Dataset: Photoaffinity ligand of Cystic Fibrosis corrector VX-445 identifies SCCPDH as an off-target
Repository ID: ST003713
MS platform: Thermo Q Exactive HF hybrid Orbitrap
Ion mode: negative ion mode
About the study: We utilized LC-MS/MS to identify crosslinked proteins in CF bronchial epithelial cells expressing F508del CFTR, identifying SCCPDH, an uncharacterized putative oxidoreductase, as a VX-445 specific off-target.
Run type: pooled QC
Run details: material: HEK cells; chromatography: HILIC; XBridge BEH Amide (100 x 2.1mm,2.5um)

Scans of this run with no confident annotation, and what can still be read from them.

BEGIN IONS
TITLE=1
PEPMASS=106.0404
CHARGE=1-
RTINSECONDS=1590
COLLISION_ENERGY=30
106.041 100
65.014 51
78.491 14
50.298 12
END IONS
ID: C5H4N3-; most likely C5H5N3 as [M-H]-. No structure assigned. A better scan would help confirm this. Confidence 0.92.

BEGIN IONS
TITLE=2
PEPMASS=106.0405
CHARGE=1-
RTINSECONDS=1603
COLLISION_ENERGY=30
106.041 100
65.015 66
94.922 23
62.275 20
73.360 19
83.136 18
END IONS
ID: Ion formula C5H4N3-; adduct and structure open. A better scan would help confirm this.

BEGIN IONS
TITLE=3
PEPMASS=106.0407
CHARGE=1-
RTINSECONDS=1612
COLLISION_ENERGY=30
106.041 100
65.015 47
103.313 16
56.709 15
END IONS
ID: C5H4N3-; most likely C5H5N3 as [M-H]-. No structure assigned. A better scan would help confirm this. Confidence 0.92.

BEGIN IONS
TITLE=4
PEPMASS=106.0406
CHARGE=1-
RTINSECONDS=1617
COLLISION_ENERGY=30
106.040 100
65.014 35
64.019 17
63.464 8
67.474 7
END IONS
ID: Fragments: 65.014 C3HN2-, 64.019 C4H2N-. C5H4N3-; most likely C5H5N3 as [M-H]-. No structure assigned. Confidence 0.98.
Ranked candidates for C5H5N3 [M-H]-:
  2-(1-aminoethylidene)propanedinitrile, CC(N)=C(C#N)C#N 0.06
  CC(CC#N)=NC#N (in silico) 0.05
  other 0.89

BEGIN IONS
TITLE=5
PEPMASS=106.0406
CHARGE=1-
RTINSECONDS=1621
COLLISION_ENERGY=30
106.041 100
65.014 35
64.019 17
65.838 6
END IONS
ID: Fragment formulas: 65.014 C3HN2-, 64.019 C4H2N-. C5H4N3-; most likely C5H5N3 as [M-H]-. No structure assigned. Confidence 0.98.
Ranked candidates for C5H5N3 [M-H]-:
  2-(1-aminoethylidene)propanedinitrile, CC(N)=C(C#N)C#N 0.06
  CC(CC#N)=NC#N (in silico) 0.05
  other 0.89

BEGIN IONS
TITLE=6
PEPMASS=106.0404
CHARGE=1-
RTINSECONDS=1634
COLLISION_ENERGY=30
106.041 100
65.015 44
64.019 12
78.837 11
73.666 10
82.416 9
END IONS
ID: C5H4N3-; most likely C5H5N3 as [M-H]-. No structure assigned. A better scan would help confirm this. Confidence 0.71.
Ranked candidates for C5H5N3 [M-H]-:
  2-(1-aminoethylidene)propanedinitrile, CC(N)=C(C#N)C#N 0.11
  5-methyl-1H-imidazole-4-carbonitrile, Cc1[nH]cnc1C#N 0.03
  other 0.86

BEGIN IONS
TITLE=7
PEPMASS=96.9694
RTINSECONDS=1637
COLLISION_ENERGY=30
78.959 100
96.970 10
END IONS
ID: Losses from the precursor: H2O to 78.959. Ion formula probably CH2ClO3-. A better scan would help confirm this. Confidence 0.79.
Ranked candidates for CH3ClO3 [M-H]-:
  chloromethanetriol, OC(O)(O)Cl 0.24
  other 0.76

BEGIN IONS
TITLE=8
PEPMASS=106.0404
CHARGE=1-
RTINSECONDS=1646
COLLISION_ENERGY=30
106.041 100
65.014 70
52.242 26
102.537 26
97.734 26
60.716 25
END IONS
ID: Ion formula C5H4N3-; adduct and structure open. A better scan would help confirm this.

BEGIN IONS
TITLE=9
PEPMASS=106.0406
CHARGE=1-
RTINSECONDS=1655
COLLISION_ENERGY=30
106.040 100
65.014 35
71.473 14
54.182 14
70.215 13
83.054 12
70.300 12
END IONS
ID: Ion formula C5H4N3-; adduct and structure open. A better scan would help confirm this.

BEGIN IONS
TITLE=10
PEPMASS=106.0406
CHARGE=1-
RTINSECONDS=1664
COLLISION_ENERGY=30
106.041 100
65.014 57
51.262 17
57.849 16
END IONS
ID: C5H4N3-; most likely C5H5N3 as [M-H]-. No structure assigned. A better scan would help confirm this. Confidence 0.92.

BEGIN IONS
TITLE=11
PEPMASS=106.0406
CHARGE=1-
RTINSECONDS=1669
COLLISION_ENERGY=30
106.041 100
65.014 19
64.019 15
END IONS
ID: Assigned ions: 65.014 C3HN2-, 64.019 C4H2N-. C5H4N3-; most likely C5H5N3 as [M-H]-. No structure assigned. Confidence 0.98.
Ranked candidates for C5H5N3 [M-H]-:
  2-(1-aminoethylidene)propanedinitrile, CC(N)=C(C#N)C#N 0.06
  CC(CC#N)=NC#N (in silico) 0.05
  other 0.89

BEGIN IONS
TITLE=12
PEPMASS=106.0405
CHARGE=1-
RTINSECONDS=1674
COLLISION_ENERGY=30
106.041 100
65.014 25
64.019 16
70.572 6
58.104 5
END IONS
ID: C5H4N3-; most likely C5H5N3 as [M-H]-. No structure assigned. A better scan would help confirm this. Confidence 0.92.

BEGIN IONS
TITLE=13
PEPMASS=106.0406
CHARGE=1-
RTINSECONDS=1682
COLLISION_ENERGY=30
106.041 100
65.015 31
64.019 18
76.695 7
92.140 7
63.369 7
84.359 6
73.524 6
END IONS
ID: C5H4N3-; most likely C5H5N3 as [M-H]-. No structure assigned. Confidence 0.98.
Ranked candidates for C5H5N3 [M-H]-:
  2-(1-aminoethylidene)propanedinitrile, CC(N)=C(C#N)C#N 0.06
  CC(CC#N)=NC#N (in silico) 0.05
  other 0.89

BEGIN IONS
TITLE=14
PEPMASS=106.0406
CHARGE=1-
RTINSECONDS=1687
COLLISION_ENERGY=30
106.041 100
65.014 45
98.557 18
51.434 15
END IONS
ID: C5H4N3-; most likely C5H5N3 as [M-H]-. No structure assigned. A better scan would help confirm this. Confidence 0.92.

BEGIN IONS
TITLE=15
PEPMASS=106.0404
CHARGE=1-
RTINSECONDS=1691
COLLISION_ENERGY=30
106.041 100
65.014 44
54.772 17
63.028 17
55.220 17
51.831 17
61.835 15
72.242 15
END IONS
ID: Ion formula C5H4N3-; adduct and structure open. A better scan would help confirm this.
